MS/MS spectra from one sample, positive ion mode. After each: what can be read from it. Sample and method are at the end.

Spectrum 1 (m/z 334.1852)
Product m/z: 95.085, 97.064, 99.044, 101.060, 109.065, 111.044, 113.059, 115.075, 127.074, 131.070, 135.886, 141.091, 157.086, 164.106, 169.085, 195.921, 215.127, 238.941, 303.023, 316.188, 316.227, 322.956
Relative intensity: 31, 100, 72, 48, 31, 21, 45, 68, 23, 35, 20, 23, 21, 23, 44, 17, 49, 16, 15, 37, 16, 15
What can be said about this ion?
Ion formula probably C15H28NO7+. This spectrum alone may not be enough to confirm it. Confidence 0.82. Retention 651 s.
Assigned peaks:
215.127: C11H19O4+
169.085: C9H13O3+
157.086: C8H13O3+
141.091: C8H13O2+
131.070: C6H11O3+
127.074: C7H11O2+
115.075: C6H11O2+
113.059: C6H9O2+
111.044: C6H7O2+
109.065: C7H9O+
101.060: C5H9O2+
99.044: C5H7O2+
97.064: C6H9O+
95.085: C7H11+

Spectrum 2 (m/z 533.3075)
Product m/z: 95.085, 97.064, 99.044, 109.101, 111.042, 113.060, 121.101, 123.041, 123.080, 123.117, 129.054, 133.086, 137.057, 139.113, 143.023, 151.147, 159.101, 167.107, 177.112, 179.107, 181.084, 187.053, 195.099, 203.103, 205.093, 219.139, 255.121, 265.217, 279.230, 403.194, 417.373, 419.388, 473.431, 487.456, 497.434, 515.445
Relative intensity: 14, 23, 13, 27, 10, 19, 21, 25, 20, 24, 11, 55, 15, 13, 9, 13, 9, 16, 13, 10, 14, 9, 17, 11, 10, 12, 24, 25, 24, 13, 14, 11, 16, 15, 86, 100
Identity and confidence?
Ion formula probably C30H45O8+. This spectrum alone may not be enough to confirm it. Retention 654 s.

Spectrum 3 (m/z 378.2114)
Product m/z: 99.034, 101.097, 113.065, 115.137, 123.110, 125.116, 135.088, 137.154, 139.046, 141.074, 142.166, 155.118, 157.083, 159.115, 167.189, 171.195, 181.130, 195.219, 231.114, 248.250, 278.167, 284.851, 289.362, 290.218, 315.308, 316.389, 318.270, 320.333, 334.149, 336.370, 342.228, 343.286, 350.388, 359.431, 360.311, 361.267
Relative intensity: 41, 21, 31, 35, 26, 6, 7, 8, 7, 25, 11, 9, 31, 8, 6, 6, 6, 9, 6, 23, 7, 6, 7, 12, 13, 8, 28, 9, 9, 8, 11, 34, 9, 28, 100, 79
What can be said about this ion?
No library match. No formula scored well. Low-mass fragments fit 155.118 C8H15N2O+. Retention 657 s.

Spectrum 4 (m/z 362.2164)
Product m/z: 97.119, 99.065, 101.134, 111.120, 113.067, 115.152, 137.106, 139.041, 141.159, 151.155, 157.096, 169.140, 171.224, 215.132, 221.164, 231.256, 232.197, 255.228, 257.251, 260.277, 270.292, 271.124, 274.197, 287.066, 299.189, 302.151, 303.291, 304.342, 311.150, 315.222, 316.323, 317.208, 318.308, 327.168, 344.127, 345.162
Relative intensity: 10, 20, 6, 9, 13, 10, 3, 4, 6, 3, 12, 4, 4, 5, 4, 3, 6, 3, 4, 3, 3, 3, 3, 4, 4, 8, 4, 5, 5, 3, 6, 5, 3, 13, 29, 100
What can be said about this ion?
The ion is C17H32NO7+. A better scan would help confirm this. Retention 658 s.

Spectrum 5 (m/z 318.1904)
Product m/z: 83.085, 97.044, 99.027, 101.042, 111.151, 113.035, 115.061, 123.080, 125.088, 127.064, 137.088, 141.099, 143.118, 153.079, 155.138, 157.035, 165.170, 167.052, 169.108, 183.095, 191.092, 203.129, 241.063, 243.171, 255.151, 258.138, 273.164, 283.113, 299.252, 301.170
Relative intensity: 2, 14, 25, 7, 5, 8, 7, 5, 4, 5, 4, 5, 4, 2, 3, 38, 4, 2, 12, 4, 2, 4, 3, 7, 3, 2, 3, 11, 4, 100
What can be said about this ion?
The ion is C15H28NO6+. A better scan would help confirm this. Much of the strong signal is not assigned to this ion. Retention 659 s.

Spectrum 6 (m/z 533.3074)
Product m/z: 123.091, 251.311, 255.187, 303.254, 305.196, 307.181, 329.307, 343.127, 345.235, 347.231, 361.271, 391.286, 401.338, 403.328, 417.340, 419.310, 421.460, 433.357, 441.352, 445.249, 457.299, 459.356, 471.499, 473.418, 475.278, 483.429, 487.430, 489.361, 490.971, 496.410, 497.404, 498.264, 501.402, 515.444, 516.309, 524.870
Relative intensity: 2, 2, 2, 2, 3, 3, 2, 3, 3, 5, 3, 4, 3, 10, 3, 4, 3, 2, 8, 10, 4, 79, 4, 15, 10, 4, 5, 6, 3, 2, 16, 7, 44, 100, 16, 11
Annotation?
Ion formula probably C28H46NaO8+. A better scan would help confirm this. Retention 664 s.

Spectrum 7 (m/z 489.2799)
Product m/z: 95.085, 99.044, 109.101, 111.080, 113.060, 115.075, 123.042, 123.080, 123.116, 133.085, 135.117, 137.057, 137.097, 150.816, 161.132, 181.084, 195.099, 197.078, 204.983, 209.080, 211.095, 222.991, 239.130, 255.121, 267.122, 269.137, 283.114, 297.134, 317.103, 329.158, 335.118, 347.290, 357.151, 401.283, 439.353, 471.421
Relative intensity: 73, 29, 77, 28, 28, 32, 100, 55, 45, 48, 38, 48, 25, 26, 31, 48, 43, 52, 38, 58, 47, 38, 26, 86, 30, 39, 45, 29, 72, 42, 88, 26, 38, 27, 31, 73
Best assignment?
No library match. No formula scored well. Low-mass fragments fit 161.132 C12H17+, 135.117 C10H15+, 123.116 C9H15+, 123.080 C8H11O+, 115.075 C6H11O2+, 113.060 C6H9O2+, 111.080 C7H11O+, 109.101 C8H13+, 99.044 C5H7O2+, 95.085 C7H11+. Retention 664 s.

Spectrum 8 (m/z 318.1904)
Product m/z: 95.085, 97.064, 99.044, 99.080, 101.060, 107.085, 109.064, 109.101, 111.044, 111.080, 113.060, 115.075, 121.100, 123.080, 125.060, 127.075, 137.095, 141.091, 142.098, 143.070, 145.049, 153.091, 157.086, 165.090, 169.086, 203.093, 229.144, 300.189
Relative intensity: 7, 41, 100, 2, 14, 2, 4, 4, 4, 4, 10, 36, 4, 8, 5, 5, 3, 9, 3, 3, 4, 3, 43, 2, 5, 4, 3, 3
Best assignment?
Likely formula C15H24O6 ([M+NH4]+, ion C15H28NO6+). Confidence 0.87. Retention 667 s.
Candidates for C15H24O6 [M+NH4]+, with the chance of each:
CC=COC1C(C2COC(C)(C)O2)OC2OC(C)(C)OC21 0.11
none of these 0.89
Assigned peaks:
169.086: C9H13O3+
157.086: C8H13O3+
145.049: C6H9O4+
141.091: C8H13O2+
127.075: C7H11O2+
125.060: C7H9O2+
123.080: C8H11O+
115.075: C6H11O2+
113.060: C6H9O2+
111.080: C7H11O+
111.044: C6H7O2+
109.064: C7H9O+
101.060: C5H9O2+
99.044: C5H7O2+
97.064: C6H9O+
95.085: C7H11+

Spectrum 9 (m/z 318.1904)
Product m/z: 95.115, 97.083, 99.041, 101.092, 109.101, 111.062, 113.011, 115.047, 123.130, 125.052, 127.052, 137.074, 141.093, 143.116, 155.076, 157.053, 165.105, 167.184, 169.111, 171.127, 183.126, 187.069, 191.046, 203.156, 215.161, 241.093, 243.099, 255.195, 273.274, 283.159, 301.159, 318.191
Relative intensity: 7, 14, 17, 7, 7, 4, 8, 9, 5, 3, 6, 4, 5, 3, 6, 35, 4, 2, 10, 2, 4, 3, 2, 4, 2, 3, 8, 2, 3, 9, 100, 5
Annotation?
The ion is C15H28NO6+. A better scan would help confirm this. Much of the strong signal is not assigned to this ion. Retention 667 s.

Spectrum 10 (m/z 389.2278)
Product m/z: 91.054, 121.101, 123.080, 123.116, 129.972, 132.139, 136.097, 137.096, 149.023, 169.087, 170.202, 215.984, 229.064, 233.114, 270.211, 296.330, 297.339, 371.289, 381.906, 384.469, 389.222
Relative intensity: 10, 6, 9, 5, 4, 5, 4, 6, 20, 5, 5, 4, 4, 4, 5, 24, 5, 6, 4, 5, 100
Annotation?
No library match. No formula scored well. Low-mass fragments fit 137.096 C9H13O+, 136.097 C5H14NO3+, 123.116 C9H15+, 123.080 C8H11O+, 121.101 C9H13+, 91.054 C7H7+. Retention 668 s.

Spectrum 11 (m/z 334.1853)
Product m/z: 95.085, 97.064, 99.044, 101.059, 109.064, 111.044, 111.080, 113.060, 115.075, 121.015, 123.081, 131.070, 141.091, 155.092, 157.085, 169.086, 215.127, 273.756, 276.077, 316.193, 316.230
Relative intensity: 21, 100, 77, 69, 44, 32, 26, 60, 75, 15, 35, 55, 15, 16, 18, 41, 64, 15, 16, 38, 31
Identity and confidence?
Ion formula probably C15H28NO7+. This spectrum alone may not be enough to confirm it. Confidence 0.82. Retention 673 s.
Assigned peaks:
215.127: C11H19O4+
169.086: C9H13O3+
141.091: C8H13O2+
131.070: C6H11O3+
123.081: C8H11O+
115.075: C6H11O2+
113.060: C6H9O2+
111.080: C7H11O+
111.044: C6H7O2+
109.064: C7H9O+
101.059: C5H9O2+
99.044: C5H7O2+
97.064: C6H9O+
95.085: C7H11+

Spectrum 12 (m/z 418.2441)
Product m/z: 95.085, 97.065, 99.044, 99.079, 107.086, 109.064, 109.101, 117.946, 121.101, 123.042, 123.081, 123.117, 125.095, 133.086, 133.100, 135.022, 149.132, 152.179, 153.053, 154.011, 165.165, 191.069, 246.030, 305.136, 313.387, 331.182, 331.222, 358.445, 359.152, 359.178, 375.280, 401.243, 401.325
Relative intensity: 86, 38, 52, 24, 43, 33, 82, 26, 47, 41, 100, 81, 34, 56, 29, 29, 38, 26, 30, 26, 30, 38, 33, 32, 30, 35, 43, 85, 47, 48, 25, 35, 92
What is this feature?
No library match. No formula scored well. Low-mass fragments fit 149.132 C11H17+, 133.100 C10H13+, 133.086 C6H13O3+, 123.117 C9H15+, 123.081 C8H11O+, 121.101 C9H13+, 109.101 C8H13+, 107.086 C8H11+, 99.044 C5H7O2+, 97.065 C6H9O+, 95.085 C7H11+. Retention 676 s.

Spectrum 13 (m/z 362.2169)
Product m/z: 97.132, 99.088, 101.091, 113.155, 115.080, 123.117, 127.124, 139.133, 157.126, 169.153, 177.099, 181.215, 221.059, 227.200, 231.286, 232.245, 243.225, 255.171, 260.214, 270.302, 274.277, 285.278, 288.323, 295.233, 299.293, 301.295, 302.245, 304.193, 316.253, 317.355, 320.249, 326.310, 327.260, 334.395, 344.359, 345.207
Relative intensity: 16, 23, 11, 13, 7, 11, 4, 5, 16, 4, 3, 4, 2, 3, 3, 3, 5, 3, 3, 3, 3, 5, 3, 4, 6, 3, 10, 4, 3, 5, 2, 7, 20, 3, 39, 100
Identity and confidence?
Ion formula probably C17H32NO7+. A better scan would help confirm this. Much of the strong signal is not assigned to this ion. Retention 679 s.

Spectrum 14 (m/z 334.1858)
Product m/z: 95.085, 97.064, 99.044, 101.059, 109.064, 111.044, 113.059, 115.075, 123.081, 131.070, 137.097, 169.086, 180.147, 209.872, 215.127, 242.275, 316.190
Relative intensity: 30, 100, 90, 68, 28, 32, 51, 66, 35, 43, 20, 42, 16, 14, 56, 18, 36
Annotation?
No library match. Formula candidates: C15H28NO7+ 0.79. Under C15H28NO7+: fragments: 215.127 C11H19O4+, 169.086 C9H13O3+, 137.097 C9H13O+, 131.070 C6H11O3+, 123.081 C8H11O+, 115.075 C6H11O2+, 113.059 C6H9O2+, 111.044 C6H7O2+, 109.064 C7H9O+, 101.059 C5H9O2+, 99.044 C5H7O2+, 97.064 C6H9O+, 95.085 C7H11+. Retention 682 s.

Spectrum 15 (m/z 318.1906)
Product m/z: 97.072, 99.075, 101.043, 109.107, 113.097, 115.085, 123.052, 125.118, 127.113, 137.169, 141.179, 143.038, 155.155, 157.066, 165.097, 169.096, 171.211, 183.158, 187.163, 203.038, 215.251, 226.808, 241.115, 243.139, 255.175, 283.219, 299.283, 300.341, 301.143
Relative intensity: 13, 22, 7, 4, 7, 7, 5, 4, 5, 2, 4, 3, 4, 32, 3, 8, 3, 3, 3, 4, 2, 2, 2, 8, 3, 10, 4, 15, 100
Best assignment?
The ion is C15H28NO6+. A better scan would help confirm this. Much of the strong signal is not assigned to this ion. Retention 684 s.

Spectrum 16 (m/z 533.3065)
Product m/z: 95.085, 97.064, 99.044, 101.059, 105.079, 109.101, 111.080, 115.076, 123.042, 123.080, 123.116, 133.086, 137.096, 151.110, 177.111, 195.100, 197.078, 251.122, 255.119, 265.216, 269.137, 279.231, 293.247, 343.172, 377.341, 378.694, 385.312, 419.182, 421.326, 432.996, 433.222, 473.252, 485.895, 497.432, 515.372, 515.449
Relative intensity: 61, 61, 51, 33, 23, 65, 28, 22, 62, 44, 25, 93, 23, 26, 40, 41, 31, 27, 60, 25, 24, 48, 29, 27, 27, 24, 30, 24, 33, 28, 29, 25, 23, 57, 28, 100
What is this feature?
Ion formula probably C28H46NaO8+. A better scan would help confirm this. Confidence 0.75. Retention 685 s.
Assigned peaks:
473.252: C25H38NaO7+ (loss of C3H8O)
377.341: C25H45O2+
343.172: C15H28NaO7+
293.247: C19H33O2+
279.231: C18H31O2+
269.137: C12H22NaO5+
265.216: C17H29O2+
255.119: C11H20NaO5+
197.078: C8H14NaO4+
137.096: C9H13O+
123.116: C9H15+
123.080: C8H11O+
123.042: C5H8NaO2+
115.076: C6H11O2+
111.080: C7H11O+
109.101: C8H13+
101.059: C5H9O2+
99.044: C5H7O2+
97.064: C6H9O+
95.085: C7H11+

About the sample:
Mass spectrometer: LTQ Velos ETD
Run type: pooled QC
Method: LC-MS/MS lipidomics positive mode
Study: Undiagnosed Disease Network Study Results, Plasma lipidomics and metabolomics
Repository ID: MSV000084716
